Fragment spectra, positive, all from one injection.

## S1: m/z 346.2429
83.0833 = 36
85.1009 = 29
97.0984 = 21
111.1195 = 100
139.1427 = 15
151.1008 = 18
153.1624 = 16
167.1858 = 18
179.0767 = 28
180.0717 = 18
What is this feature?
Ion formula probably C18H36NO3S+. A better scan would help confirm this. Much of the strong signal is not assigned to this ion. Retention 5.8 min.

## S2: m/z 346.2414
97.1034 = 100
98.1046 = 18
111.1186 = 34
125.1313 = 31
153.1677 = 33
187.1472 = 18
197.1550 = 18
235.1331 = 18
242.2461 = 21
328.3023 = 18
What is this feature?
Ion formula probably C18H36NO3S+. A better scan would help confirm this. Much of the strong signal is not assigned to this ion. Retention 5.8 min.

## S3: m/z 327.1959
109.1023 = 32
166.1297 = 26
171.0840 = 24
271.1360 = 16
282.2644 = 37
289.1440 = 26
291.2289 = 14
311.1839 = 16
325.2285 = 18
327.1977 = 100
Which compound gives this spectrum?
Ion formula probably C18H31O3S+. A better scan would help confirm this. Retention 5.8 min.

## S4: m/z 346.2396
85.1008 = 16 <C6H13+>
97.1009 = 87 <C7H13+>
104.0711 = 17 <C4H10NO2+>
111.1177 = 100 <C8H15+>
167.1462 = 17
179.0702 = 16
213.1530 = 18
241.2368 = 18
311.2867 = 18
328.2555 = 21
What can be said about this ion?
Ion formula probably C18H36NO3S+. A better scan would help confirm this. Retention 5.8 min.

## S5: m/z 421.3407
126.0495 = 3
296.2928 = 15 <C19H38NO+ (C4H8NNaO2 lost)>
297.2971 = 4
305.2438 = 5 <C18H34NaO2+ (C5H12N2O lost)>
318.2794 = 26 <C21H36NO+ (C2H10NNaO2 lost)>
320.2915 = 6 <C19H39NNaO+ (C4H7NO2 lost)>
363.3348 = 25
364.3333 = 4
384.1969 = 5
421.3380 = 100 <C23H46N2NaO3+ precursor>
What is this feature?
C23H46N2NaO3+; most likely C23H46N2O3 as [M+Na]+. No structure assigned. Another ion of the same compound would help confirm this. Retention 5.8 min.

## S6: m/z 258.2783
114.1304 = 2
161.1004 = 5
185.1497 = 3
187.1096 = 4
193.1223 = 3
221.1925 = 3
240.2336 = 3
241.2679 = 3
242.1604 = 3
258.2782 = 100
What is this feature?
Composition C16H36NO+; not identified further. A better scan would help confirm this. Retention 5.9 min.

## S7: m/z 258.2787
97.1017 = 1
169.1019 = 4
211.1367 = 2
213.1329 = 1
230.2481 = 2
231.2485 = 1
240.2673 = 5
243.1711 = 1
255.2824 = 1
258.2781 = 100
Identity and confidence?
[M+H]+ of C16H35NO; probably 1-aminohexadecan-2-ol, CCCCCCCCCCCCCCC(O)CN or a near isomer. Retention 5.9 min.

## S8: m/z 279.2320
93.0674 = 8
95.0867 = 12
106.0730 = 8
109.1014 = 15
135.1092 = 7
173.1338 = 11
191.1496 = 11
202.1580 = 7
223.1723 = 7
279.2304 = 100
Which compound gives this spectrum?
Ion formula probably C18H31O2+. Retention 6.0 min.

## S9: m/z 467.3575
89.0588 = 25 <C4H9O2+>
133.0864 = 46 <C6H13O3+>
177.1107 = 19 <C8H17O4+>
185.1876 = 10
221.1373 = 15 <C10H21O5+>
229.2165 = 25 <C14H29O2+>
273.2443 = 19
327.2016 = 24 <C14H31O8+ (C10H20 lost)>
379.1778 = 8
467.3608 = 100 <C24H51O8+ precursor>
Identity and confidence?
C24H51O8+; most likely C24H50O8 as [M+H]+. No structure assigned. Likely class: Organooxygen compounds. Retention 6.0 min.
Candidates for C24H50O8 [M+H]+, with the chance of each: CCCCCCCCCCOCCOCCOCCOCCOCCOCCOCCO (30%) | other (70%)

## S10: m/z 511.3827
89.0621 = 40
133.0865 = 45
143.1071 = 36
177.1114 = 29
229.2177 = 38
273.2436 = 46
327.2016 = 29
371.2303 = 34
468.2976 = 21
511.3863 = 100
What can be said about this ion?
C26H55O9+; most likely C26H54O9 as [M+H]+. No structure assigned. Retention 6.0 min.

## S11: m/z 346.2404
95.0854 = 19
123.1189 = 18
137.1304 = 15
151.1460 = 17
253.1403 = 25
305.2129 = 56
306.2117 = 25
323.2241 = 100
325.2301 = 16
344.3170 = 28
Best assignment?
Ion formula probably C18H36NO3S+. A better scan would help confirm this. Much of the strong signal is not assigned to this ion. Retention 6.0 min.

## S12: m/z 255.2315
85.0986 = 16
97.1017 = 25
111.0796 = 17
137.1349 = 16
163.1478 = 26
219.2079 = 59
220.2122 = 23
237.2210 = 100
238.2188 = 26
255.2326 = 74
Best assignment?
C16H31O2+; most likely C16H30O2 as [M+H]+. No structure assigned. Retention 6.0 min.

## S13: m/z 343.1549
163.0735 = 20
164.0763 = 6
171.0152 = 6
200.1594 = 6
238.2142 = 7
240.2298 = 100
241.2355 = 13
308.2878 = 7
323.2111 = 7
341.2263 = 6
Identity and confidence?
Composition C20H23O5+; not identified further. A better scan would help confirm this. Much of the strong signal is not assigned to this ion. Retention 6.0 min.

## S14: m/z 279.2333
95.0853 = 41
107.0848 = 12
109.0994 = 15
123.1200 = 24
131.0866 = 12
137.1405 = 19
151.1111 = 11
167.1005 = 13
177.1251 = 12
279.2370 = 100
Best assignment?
By mass alone: 95.0853 C7H11+. Retention 6.0 min.

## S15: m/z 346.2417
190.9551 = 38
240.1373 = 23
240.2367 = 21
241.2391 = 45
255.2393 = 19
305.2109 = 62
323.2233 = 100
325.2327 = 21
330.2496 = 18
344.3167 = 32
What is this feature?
Ion formula probably C18H36NO3S+. A better scan would help confirm this. Much of the strong signal is not assigned to this ion. Retention 6.0 min.

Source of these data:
Organism: Homo sapiens
Mass spectrometer: maXis
Preparation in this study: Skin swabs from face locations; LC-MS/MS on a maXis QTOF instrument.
Time: day 14, 24 hours after use
Material: facial skin swab
Treatment: Colgate facial cleanser
Title: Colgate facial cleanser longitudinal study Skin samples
